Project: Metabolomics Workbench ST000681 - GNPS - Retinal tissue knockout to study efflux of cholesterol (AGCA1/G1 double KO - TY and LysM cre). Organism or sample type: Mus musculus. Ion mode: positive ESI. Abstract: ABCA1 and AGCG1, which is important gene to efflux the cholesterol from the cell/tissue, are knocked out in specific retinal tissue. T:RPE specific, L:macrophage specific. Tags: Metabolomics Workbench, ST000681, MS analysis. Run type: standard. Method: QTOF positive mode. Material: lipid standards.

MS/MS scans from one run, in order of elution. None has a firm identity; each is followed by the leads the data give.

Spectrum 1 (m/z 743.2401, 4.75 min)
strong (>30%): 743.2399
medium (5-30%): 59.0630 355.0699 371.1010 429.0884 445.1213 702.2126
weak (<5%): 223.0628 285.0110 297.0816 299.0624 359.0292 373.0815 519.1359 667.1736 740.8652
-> Reads as siloxane background ion.

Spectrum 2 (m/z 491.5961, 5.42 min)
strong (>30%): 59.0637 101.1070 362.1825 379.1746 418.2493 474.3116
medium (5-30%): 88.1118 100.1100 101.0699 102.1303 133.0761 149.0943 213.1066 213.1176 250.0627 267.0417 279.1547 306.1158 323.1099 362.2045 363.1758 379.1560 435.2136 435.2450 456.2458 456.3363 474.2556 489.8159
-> Low-mass fragments fit 133.0761 C8H9N2+, 101.1070 C5H13N2+, 88.1118 C5H14N+.

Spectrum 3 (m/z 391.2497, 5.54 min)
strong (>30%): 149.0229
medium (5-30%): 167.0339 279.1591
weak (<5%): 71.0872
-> Formula candidates: C23H35O5+ (86% of fragment height).

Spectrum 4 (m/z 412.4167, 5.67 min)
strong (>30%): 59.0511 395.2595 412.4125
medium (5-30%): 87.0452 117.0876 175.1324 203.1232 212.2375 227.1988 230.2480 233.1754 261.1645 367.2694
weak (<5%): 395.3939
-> Ion formula probably C26H54NO2+.

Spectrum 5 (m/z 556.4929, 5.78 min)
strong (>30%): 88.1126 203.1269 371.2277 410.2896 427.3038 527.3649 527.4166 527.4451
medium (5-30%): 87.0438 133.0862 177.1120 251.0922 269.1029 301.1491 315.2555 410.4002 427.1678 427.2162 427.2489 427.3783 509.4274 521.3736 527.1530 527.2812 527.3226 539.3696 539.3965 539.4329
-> Low-mass fragments fit 133.0862 C6H13O3+, 88.1126 C5H14N+, 87.0438 C4H7O2+. Commonly read as 133.0862 (polyethylene glycol unit), though other structures fit.

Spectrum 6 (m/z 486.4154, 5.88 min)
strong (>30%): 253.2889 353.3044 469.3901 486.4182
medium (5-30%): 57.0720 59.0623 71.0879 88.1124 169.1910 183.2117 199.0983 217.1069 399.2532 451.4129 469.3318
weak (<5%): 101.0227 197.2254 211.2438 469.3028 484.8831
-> Formula candidates: C28H56NO5+ (56% of fragment height). Assuming C28H56NO5+: fragments: 469.3901 C28H53O5+, 353.3044 C22H41O3+, 253.2889 C18H37+, 217.1069 C10H17O5+, 197.2254 C14H29+.

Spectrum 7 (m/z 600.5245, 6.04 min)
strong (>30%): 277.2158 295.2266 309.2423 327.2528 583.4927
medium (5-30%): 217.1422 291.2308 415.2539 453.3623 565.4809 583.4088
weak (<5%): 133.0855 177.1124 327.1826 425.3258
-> Ion C35H70NO6+, likely [M+NH4]+ of C35H66O6; structure open.
Fragment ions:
- 217.1422 = C11H21O4+
- 277.2158 = C18H29O2+
- 291.2308 = C19H31O2+
- 295.2266 = C18H31O3+
- 309.2423 = C19H33O3+
- 327.2528 = C19H35O4+
- 565.4809 = C35H65O5+ (H2O + NH3 lost)
- 583.4927 = C35H67O6+ (NH3 lost)

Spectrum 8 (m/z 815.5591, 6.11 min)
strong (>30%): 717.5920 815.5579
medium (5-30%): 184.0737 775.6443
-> Ion formula probably C48H80O8P+. Another ion of the same compound would help confirm this. Much of the strong signal is not assigned to this ion.

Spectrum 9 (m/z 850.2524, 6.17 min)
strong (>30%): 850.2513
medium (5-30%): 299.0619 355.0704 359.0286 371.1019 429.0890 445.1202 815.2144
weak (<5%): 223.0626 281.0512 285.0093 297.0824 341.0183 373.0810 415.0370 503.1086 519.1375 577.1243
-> Reads as siloxane background ion.

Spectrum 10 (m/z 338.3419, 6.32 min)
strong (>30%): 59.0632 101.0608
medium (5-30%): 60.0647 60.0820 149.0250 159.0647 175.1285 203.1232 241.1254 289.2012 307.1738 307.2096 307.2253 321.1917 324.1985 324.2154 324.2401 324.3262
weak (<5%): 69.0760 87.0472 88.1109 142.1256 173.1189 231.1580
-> Ion formula probably C22H44NO+. The call may need more than this one scan. Much of the strong signal is not assigned to this ion.

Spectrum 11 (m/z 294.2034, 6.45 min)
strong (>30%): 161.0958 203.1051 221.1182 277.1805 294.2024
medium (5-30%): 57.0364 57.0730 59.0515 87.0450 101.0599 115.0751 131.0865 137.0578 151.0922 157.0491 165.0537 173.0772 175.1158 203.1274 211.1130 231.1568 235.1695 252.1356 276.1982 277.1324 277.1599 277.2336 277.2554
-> Ion formula probably C15H29NNaO3+.

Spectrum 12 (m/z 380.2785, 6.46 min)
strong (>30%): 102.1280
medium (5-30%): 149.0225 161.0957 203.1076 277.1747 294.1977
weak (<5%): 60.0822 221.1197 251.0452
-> Formula candidates: C22H38NO4+ (48% of fragment height). Assuming C22H38NO4+: assigned ions: 161.0957 C11H13O+, 149.0225 C8H5O3+, 102.1280 C6H16N+.

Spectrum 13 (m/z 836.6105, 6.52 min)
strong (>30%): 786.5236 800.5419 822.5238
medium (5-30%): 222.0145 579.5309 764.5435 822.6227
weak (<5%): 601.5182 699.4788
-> Ion formula probably C48H85NO8P+. What was isolated is the M+2 isotope of that ion.

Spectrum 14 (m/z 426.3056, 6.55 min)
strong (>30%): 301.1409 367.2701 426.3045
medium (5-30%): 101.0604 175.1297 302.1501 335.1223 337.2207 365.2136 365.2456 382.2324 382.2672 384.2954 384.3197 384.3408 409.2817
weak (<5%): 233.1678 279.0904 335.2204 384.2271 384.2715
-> Mass differences fit C2H2O to 384.2954. Low-mass fragments fit 101.0604 C5H9O2+.

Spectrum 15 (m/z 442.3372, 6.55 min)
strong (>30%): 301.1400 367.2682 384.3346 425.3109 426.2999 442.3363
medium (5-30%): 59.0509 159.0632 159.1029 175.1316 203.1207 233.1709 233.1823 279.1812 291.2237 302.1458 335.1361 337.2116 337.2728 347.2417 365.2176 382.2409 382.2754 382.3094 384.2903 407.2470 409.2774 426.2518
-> Ion formula probably C21H48NO8+. This scan alone may not settle the call. Much of the strong signal is not assigned to this ion.

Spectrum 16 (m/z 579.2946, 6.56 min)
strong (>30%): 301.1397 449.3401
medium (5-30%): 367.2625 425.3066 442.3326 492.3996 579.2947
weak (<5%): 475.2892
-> Ion formula C32H44NaO8+; adduct and structure open. This scan alone may not settle the call.
Fragment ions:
- 301.1397 = C16H22NaO4+
- 367.2625 = C25H35O2+
- 425.3066 = C28H41O3+
- 579.2947 = C32H44NaO8+ (precursor)

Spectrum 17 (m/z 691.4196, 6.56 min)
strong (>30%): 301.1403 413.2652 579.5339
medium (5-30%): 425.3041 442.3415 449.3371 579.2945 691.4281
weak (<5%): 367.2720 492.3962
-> Ion formula probably C40H60NaO8+.
Fragment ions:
- 301.1403 = C16H22NaO4+
- 413.2652 = C24H38NaO4+
- 449.3371 = C29H46NaO2+
- 579.2945 = C32H44NaO8+

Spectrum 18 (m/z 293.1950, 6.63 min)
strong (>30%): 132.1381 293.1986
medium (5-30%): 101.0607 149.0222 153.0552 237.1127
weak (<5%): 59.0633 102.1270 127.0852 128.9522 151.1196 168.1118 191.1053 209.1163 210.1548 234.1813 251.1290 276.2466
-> Low-mass fragments fit 132.1381 C7H18NO+, 102.1270 C6H16N+.

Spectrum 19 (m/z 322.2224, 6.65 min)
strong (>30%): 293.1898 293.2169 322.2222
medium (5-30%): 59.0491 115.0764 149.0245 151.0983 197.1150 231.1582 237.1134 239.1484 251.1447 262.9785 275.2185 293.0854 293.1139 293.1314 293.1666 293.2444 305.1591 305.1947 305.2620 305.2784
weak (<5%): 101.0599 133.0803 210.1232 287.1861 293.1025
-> Mass differences fit NH3 to 305.1947. Low-mass fragments fit 101.0599 C5H9O2+, 59.0491 C3H7O+.
